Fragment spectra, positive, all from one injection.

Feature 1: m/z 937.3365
strong (>30%): 299.1393 [C17H19N2O3+]
medium (5-30%): 74.0977 81.9887 88.8845 108.1032 241.1341 [C15H17N2O+] 300.1432 475.1722 [C23H27N2O9+] 611.7231 688.2382 742.3323
weak (<5%): 61.9586 70.0698
Result: Tentatively Bilirubin diglucuronide, C=CC1=C(C)C(=Cc2[nH]c(Cc3[nH]c(C=C4NC(=O)C(C)=C4C=C)c(C)c3CCC(=O)OC3OC(C(=O)O)C(O)C(O)C3O)c(CCC(=O)OC3OC(C(=O)O)C(O)C(O)C3O)c2C)NC1=O or a related isomer (C45H52N4O18, [M+H]+). Confidence 0.52. Eluted at 3.9 min.
Candidates for C45H52N4O18 [M+H]+, with the chance of each: Bilirubin diglucuronide, C=CC1=C(C)C(=Cc2[nH]c(Cc3[nH]c(C=C4NC(=O)C(C)=C4C=C)c(C)c3CCC(=O)OC3OC(C(=O)O)C(O)C(O)C3O)c(CCC(=O)OC3OC(C(=O)O)C(O)C(O)C3O)c2C)NC1=O 0.36; none of these 0.64

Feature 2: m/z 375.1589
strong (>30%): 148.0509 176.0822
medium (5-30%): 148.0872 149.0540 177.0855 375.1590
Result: Candidate ion formulas, none certain: C19H24ClN4O2+ (score 0.21, explains 68%). By mass alone: 148.0872 C8H10N3+. Eluted at 3.2 min.

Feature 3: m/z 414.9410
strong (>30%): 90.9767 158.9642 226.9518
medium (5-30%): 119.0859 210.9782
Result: Reads as inorganic or metal-containing ion. Confidence 0.80. Eluted at 8.3 min.

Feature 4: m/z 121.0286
strong (>30%): 65.0390 [C5H5+ (C2O2 lost)] 79.0181 [C5H3O+ (C2H2O lost)] 121.0286 [C7H5O2+ precursor]
medium (5-30%): 56.9653 61.0401 70.0129 84.9599 88.0232 93.0335 [C6H5O+ (CO lost)] 93.0445 94.0651 97.0075
weak (<5%): 91.8926 105.0699
Result: Ion formula probably C7H5O2+. Confidence 0.56. Eluted at 2.3 min.
Candidates for C7H6O3 [M+H-H2O]+, with the chance of each: Salicylic acid, O=C(O)c1ccccc1O 0.30; none of these 0.70

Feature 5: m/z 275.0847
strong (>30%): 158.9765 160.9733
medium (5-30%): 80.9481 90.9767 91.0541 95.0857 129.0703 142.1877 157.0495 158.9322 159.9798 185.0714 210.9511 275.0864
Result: By mass alone: 129.0703 C10H9+, 95.0857 C7H11+, 91.0541 C7H7+. Eluted at 4.0 min.

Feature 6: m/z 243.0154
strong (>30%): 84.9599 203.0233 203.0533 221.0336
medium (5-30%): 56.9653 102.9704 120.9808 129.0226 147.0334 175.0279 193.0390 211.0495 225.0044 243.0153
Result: Precursor loses H2O to 225.0044. Eluted at 0.8 min.

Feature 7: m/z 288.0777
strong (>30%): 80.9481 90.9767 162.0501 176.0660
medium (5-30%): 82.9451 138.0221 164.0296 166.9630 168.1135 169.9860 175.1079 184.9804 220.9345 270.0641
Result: By mass alone: 168.1135 C8H14N3O+. Eluted at 0.4 min.

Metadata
Species: Homo sapiens
Instrument: Q Exactive
Material: serum
Dataset: U19 T1000 Serum Untargeted Metabolomics
